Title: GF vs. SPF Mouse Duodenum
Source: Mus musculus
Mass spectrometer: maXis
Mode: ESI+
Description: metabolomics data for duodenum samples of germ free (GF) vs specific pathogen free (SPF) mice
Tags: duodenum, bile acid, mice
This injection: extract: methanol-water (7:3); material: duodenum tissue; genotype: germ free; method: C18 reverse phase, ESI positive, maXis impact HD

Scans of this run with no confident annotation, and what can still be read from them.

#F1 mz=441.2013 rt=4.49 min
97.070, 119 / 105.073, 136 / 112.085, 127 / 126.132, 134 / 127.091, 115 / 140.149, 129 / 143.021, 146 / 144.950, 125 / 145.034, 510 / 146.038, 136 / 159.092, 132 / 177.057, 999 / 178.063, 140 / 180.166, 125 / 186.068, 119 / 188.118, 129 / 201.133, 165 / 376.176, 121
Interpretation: Tentatively Diferuloyl putrescine, COc1cc(C=CC(=O)NCCCCNC(=O)C=Cc2ccc(O)c(OC)c2)ccc1O or a related isomer (C24H28N2O6, [M+H]+).
Assigned peaks: 143.021 C5H5NO4+•; 159.092 C10H11N2+; 177.057 C13H7N+•; 178.063 C10H10O3+•; 186.068 C12H10O2+•; 376.176 C20H26NO6+
Candidates for C24H28N2O6 [M+H]+, with the chance of each: Diferuloyl putrescine, COc1cc(C=CC(=O)NCCCCNC(=O)C=Cc2ccc(O)c(OC)c2)ccc1O, p=42%; other, p=58%

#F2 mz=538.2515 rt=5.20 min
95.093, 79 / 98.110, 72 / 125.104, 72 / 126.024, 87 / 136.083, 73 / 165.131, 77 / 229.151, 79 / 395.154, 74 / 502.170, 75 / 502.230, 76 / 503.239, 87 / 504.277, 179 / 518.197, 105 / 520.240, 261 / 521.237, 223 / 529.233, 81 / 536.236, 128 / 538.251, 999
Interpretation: Mass differences fit H2O to 520.240, 2 H2O to 502.230. No confident formula. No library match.

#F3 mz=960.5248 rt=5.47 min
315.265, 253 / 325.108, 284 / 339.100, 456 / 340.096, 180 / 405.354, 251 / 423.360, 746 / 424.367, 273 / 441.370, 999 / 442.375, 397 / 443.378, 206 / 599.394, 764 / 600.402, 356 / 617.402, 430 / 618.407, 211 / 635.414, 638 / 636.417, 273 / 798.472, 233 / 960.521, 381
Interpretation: Mass differences fit C6H10O5 to 798.472. No confident formula. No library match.

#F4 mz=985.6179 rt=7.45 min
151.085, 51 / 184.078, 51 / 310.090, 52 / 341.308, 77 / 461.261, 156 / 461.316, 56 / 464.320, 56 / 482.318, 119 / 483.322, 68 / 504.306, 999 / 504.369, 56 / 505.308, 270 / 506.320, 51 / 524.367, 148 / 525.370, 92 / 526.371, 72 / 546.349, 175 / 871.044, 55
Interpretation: Tentative composition C46H96N2NaO14P2+. A better scan would help confirm this.
Assigned peaks: 151.085 C6H12N2NaO+

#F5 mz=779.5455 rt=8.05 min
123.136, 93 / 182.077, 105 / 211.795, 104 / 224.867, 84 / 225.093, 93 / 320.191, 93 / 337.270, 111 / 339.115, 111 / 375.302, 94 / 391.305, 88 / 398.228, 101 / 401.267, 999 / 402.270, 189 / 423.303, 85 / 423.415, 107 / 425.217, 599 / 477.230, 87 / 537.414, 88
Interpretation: Tentative composition C46H76NaO8+. A better scan would help confirm this.
Assigned peaks: 337.270 C19H38NaO3+; 391.305 C21H43O6+; 425.217 C22H33O8+

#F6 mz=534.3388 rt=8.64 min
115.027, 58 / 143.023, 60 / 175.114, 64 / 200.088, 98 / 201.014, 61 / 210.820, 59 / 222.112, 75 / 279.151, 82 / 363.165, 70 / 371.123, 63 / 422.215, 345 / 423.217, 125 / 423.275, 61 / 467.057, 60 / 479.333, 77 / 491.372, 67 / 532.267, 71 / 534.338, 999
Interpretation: No confident formula. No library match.

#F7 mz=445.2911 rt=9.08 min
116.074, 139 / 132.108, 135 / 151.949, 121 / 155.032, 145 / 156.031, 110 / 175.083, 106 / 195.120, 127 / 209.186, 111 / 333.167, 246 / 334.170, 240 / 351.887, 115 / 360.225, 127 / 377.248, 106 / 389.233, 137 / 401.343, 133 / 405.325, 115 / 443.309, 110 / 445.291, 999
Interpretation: Tentative composition C25H42NaO5+. Another ion of the same compound would help confirm this.

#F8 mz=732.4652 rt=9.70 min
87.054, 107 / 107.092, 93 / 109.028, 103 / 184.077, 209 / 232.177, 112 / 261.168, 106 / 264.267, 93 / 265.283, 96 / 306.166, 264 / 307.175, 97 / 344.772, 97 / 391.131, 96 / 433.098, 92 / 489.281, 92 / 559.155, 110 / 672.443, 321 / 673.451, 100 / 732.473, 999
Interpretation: Mass differences fit C2H4O2 to 672.443. No confident formula. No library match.

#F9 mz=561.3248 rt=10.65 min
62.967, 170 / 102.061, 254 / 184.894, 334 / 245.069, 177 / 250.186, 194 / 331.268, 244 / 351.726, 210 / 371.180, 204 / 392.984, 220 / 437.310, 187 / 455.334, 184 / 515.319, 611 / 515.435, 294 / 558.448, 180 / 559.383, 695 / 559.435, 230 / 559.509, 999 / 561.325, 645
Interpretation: Mass differences fit CH2O2 to 515.319. No confident formula. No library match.
